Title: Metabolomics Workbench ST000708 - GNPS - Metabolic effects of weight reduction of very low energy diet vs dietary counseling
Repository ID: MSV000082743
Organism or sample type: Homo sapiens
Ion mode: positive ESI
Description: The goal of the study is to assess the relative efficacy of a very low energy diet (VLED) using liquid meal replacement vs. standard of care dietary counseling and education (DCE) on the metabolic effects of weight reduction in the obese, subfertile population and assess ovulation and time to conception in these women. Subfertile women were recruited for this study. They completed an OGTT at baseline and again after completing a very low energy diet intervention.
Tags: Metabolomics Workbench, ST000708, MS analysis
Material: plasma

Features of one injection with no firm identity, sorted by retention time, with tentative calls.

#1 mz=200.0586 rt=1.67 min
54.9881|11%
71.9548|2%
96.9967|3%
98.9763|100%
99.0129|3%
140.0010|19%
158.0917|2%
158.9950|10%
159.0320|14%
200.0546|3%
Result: Likely calcium adduct ion: CaC7H14NO3+. (p = 0.58)

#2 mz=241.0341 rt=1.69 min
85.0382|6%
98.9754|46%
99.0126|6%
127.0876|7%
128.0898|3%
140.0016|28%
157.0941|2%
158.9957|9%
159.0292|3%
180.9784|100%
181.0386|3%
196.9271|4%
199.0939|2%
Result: Likely metal adduct ion. (p = 0.53)

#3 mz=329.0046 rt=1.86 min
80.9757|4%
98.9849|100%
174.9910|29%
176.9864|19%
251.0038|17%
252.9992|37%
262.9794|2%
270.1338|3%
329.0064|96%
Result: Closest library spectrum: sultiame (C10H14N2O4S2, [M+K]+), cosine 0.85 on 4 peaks; too weak to name it. No confident formula.

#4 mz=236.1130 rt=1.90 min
57.0710|3%
86.0999|2%
87.0987|3%
98.9727|4%
99.0445|2%
113.0617|7%
149.0787|3%
157.9066|2%
158.0106|7%
159.0647|100% C7H11O4+ (C2H7NO2 lost)
180.1086|8%
194.0927|9%
194.1263|5%
201.0798|2%
219.0534|4%
219.0927|2%
219.1168|5%
219.1282|2%
236.1122|49% precursor
Result: Likely triacetin, CC(=O)OCC(COC(C)=O)OC(C)=O or a close isomer (C9H14O6, [M+NH4]+). (p = 0.78).
Candidates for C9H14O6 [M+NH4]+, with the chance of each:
triacetin, CC(=O)OCC(COC(C)=O)OC(C)=O: 40%
something else: 60%

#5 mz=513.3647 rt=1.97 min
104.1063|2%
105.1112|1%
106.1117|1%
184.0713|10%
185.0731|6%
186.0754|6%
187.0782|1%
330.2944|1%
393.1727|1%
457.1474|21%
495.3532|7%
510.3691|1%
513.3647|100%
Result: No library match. No confident formula. Losses from the precursor: H2O to 495.3532. Fragments with one fitting formula: 104.1063 C5H14NO+.

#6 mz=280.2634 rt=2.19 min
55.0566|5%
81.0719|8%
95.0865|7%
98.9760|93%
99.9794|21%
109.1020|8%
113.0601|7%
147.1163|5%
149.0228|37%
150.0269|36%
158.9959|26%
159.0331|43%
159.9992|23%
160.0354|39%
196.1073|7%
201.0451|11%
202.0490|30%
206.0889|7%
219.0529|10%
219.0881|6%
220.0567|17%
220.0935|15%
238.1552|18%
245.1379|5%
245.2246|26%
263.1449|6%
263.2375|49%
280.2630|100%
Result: Best ion formula, uncertain: C18H34NO+. Some main peaks are unassigned, so the spectrum may be mixed.

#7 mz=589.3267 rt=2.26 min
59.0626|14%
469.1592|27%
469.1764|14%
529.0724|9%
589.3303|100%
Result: Best ion formula, uncertain: C35H45N2O6+. Another ion of the same compound would help confirm this.

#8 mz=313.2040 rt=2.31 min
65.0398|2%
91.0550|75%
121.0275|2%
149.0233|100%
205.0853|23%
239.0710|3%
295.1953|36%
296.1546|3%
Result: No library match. No confident formula. Losses from the precursor: H2O to 295.1953. Fragments with one fitting formula: 91.0550 C7H7+. Possible markers: 91.0550 (benzyl or tropylium).

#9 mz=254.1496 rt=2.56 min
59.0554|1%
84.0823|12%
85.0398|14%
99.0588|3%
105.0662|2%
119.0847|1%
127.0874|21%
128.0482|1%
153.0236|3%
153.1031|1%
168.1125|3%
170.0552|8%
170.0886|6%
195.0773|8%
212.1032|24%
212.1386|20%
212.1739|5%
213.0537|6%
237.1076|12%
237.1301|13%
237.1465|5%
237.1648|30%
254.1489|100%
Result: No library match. No confident formula. Losses from the precursor: C2H2O to 212.1386, C3H6 to 212.1032, C3H9N to 195.0773. Fragments with one fitting formula: 170.0552 C6H8N3O3+, 127.0874 C6H11N2O+, 85.0398 C3H5N2O+.

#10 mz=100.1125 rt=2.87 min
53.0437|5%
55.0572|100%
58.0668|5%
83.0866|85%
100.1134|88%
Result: Ion formula C6H14N+; adduct and structure open.

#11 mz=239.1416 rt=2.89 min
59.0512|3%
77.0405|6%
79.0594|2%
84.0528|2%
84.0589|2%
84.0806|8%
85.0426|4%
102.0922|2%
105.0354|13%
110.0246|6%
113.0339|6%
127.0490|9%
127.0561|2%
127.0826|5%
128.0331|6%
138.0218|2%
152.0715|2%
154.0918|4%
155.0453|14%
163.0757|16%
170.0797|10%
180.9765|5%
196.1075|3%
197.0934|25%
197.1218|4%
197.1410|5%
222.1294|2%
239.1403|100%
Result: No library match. No confident formula. Fragments with one fitting formula: 152.0715 C8H10NO2+, 110.0246 C5H4NO2+, 102.0922 C5H12NO+.

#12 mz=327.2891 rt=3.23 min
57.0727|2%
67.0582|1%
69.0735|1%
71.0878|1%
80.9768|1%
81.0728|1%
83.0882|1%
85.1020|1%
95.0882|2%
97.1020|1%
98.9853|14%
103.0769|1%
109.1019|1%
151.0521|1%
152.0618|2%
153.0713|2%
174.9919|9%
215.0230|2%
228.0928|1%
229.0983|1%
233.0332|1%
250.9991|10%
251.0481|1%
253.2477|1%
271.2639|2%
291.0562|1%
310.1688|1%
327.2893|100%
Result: Best ion formula, uncertain: C20H39O3+. Another ion of the same compound would help confirm this.

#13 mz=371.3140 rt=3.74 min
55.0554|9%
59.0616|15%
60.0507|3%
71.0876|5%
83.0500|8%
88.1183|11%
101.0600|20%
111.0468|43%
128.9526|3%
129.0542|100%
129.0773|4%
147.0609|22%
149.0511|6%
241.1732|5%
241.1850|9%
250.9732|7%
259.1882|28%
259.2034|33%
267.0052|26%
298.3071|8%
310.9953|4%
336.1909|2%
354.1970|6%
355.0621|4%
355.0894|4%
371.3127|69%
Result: Ion formula C22H43O4+; adduct and structure open. A better scan would help confirm this.

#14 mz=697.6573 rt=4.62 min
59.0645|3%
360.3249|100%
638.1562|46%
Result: Best ion formula, uncertain: C44H86N2NaO2+. A better scan would help confirm this. (p = 0.87)

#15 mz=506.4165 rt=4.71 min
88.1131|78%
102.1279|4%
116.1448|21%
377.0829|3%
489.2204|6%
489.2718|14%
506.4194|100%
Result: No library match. Candidate ion formulas, none certain: C31H56NO4+ (score 0.15, explains 46%). Fragments with one fitting formula: 88.1131 C5H14N+.

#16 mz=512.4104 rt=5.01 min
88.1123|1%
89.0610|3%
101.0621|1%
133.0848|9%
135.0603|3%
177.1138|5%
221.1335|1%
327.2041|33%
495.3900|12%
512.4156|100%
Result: Likely formula C26H54O8 ([M+NH4]+, ion C26H58NO8+).

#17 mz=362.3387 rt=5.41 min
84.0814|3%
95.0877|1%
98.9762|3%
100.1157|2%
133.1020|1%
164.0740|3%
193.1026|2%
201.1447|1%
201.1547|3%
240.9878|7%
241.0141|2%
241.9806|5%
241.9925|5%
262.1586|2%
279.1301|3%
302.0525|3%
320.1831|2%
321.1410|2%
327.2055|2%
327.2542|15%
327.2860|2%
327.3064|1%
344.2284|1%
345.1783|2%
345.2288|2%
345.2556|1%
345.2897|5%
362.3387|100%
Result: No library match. No confident formula. Fragments with one fitting formula: 133.1020 C10H13+, 84.0814 C5H10N+. Possible markers: 84.0814 (lysine or pipecolate immonium).

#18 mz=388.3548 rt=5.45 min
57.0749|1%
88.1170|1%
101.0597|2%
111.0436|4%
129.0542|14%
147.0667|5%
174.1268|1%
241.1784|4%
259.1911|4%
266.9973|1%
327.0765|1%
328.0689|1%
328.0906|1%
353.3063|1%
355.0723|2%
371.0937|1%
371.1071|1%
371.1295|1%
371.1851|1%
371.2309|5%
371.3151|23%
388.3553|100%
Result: Ion formula C24H47NNaO+; adduct and structure open. Another ion of the same compound would help confirm this.

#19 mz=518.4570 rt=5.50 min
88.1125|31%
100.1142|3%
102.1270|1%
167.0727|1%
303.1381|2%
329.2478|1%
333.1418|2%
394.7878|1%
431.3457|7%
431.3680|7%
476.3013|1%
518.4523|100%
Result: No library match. Candidate ion formulas, none certain: C33H60NO3+ (score 0.34, explains 38%). Fragments with one fitting formula: 88.1125 C5H14N+.
